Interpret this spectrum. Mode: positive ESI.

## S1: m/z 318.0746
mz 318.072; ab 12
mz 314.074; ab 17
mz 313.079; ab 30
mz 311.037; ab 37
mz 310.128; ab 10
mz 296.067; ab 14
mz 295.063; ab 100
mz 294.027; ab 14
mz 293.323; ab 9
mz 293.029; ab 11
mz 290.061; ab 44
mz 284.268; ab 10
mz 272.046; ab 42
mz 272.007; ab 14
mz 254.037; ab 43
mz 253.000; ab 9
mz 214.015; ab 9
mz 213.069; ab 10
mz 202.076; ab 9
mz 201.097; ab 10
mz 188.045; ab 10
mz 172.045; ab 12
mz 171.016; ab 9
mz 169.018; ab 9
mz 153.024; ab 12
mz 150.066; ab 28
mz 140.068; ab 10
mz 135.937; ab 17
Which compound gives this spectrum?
Formula: undetermined. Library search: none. RT 56 s.

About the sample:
Organism or sample type: Homo sapiens
Instrument: impact
Clinical group: healthy
Extract: ethanol-water (9:1)
Method: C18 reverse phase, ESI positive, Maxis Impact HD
Material: feces
Time: day 24
Study: Malawi Legume Study
